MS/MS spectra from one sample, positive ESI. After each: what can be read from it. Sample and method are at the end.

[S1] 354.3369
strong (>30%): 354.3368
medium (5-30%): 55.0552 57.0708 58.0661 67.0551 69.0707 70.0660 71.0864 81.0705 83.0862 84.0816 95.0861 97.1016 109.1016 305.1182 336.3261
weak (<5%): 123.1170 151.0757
Likely formula C22H43NO2 ([M+H]+, ion C22H44NO2+). Collision energy 27.5.
Peak formulas, by exact mass: m/z 354.3368 C22H44NO2+ precursor; m/z 336.3261 C22H42NO+ (H2O lost); m/z 123.1170 C9H15+; m/z 109.1016 C8H13+; m/z 97.1016 C7H13+; m/z 95.0861 C7H11+; m/z 84.0816 C5H10N+; m/z 83.0862 C6H11+; m/z 81.0705 C6H9+; m/z 71.0864 C5H11+; m/z 70.0660 C4H8N+; m/z 69.0707 C5H9+; m/z 67.0551 C5H7+; m/z 58.0661 C3H8N+; m/z 57.0708 C4H9+; m/z 55.0552 C4H7+

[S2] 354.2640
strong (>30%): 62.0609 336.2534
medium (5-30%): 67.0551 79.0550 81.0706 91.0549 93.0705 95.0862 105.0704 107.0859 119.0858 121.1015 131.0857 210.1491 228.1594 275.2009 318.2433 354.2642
Likely formula C20H35NO4 ([M+H]+, ion C20H36NO4+). Collision energy 27.5.
Peak formulas, by exact mass: m/z 354.2642 C20H36NO4+ precursor; m/z 336.2534 C20H34NO3+ (H2O lost); m/z 318.2433 C20H32NO2+ (2 H2O lost); m/z 275.2009 C18H27O2+ (C2H9NO2 lost); m/z 228.1594 C12H22NO3+; m/z 210.1491 C12H20NO2+; m/z 131.0857 C10H11+; m/z 121.1015 C9H13+; m/z 119.0858 C9H11+; m/z 107.0859 C8H11+; m/z 105.0704 C8H9+; m/z 95.0862 C7H11+; m/z 93.0705 C7H9+; m/z 91.0549 C7H7+; m/z 81.0706 C6H9+; m/z 79.0550 C6H7+; m/z 67.0551 C5H7+; m/z 62.0609 C2H8NO+

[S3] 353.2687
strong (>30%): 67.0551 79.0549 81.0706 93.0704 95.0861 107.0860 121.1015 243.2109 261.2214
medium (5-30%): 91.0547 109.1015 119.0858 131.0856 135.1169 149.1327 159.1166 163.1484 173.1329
Tentatively the lipid MG 18:3 (C21H36O4, [M+H]+). Collision energy 27.5.
Peak formulas, by exact mass: m/z 261.2214 C18H29O+ (C3H8O3 lost); m/z 243.2109 C18H27+; m/z 173.1329 C13H17+; m/z 163.1484 C12H19+; m/z 159.1166 C12H15+; m/z 149.1327 C11H17+; m/z 135.1169 C10H15+; m/z 131.0856 C10H11+; m/z 121.1015 C9H13+; m/z 119.0858 C9H11+; m/z 109.1015 C8H13+; m/z 107.0860 C8H11+; m/z 95.0861 C7H11+; m/z 93.0704 C7H9+; m/z 91.0547 C7H7+; m/z 81.0706 C6H9+; m/z 79.0549 C6H7+; m/z 67.0551 C5H7+

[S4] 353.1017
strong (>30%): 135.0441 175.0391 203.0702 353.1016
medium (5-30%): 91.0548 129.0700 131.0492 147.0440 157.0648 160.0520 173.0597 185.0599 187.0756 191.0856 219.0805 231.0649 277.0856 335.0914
Tentatively Savinin, O=C1OCC(Cc2ccc3c(c2)OCO3)C1=Cc1ccc2c(c1)OCO2 (C20H16O6, [M+H]+). Collision energy 27.5.
Peak formulas, by exact mass: m/z 353.1016 C20H17O6+ precursor; m/z 335.0914 C20H15O5+ (H2O lost); m/z 277.0856 C18H13O3+ (C2H4O3 lost); m/z 231.0649 C13H11O4+; m/z 219.0805 C16H11O+; m/z 203.0702 C12H11O3+; m/z 191.0856 C15H11+; m/z 187.0756 C12H11O2+; m/z 185.0599 C12H9O2+; m/z 175.0391 C10H7O3+; m/z 173.0597 C11H9O2+; m/z 160.0520 C10H8O2+•; m/z 157.0648 C11H9O+; m/z 147.0440 C9H7O2+; m/z 135.0441 C8H7O2+; m/z 131.0492 C9H7O+; m/z 129.0700 C10H9+; m/z 91.0548 C7H7+
Candidates for C20H16O6 [M+H]+, with the chance of each: Savinin, O=C1OCC(Cc2ccc3c(c2)OCO3)C1=Cc1ccc2c(c1)OCO2, p=60%; O=C1OCC(Cc2ccc3c(c2)OCO3)C1=Cc1cccc2c1OCO2, p=12%; other, p=28%

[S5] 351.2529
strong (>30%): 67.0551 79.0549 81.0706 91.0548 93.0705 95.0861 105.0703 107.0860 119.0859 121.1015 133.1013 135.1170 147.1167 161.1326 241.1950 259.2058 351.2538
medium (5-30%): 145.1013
Likely formula C21H34O4 ([M+H]+, ion C21H35O4+). Collision energy 27.5.
Peak formulas, by exact mass: m/z 351.2538 C21H35O4+ precursor; m/z 259.2058 C18H27O+ (C3H8O3 lost); m/z 241.1950 C18H25+; m/z 161.1326 C12H17+; m/z 147.1167 C11H15+; m/z 145.1013 C11H13+; m/z 135.1170 C10H15+; m/z 133.1013 C10H13+; m/z 121.1015 C9H13+; m/z 119.0859 C9H11+; m/z 107.0860 C8H11+; m/z 105.0703 C8H9+; m/z 95.0861 C7H11+; m/z 93.0705 C7H9+; m/z 91.0548 C7H7+; m/z 81.0706 C6H9+; m/z 79.0549 C6H7+; m/z 67.0551 C5H7+

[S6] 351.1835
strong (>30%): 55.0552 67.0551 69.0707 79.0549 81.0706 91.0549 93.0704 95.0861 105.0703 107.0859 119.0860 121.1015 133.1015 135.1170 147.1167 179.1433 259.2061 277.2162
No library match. Formula: undetermined. Low-mass fragments fit 147.1167 C11H15+, 135.1170 C10H15+, 133.1015 C10H13+, 121.1015 C9H13+, 119.0860 C9H11+, 107.0859 C8H11+, 105.0703 C8H9+, 95.0861 C7H11+, 93.0704 C7H9+, 91.0549 C7H7+. Collision energy 27.5.

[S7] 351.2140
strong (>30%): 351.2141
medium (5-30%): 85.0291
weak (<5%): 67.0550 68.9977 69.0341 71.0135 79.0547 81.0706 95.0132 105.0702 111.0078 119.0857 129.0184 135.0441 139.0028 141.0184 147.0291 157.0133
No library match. Ranked ion formulas (unconfirmed): C18H32NaO5+ (86% of fragment height). Low-mass fragments fit 147.0291 C5H7O5+, 141.0184 C6H5O4+, 129.0184 C5H5O4+, 119.0857 C9H11+, 111.0078 C5H3O3+, 105.0702 C8H9+, 95.0132 C5H3O2+, 85.0291 C4H5O2+, 79.0547 C6H7+, 69.0341 C4H5O+. Collision energy 27.5.

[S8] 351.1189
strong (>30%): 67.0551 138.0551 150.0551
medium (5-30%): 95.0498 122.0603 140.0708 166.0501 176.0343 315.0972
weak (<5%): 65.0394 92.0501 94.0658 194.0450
Tentative composition C16H19N2O7+. Collision energy 27.5.
Peak formulas, by exact mass: m/z 176.0343 C9H6NO3+; m/z 166.0501 C8H8NO3+; m/z 150.0551 C8H8NO2+; m/z 140.0708 C7H10NO2+; m/z 138.0551 C7H8NO2+; m/z 122.0603 C7H8NO+; m/z 95.0498 C6H7O+; m/z 67.0551 C5H7+; m/z 65.0394 C5H5+

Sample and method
Organism listed for the study: Gardenia jasminoides
Mass spectrometer: Q Exactive
Title: Reference metabolome of Gardenia jasminoides, several tissues, redundant spectra removed
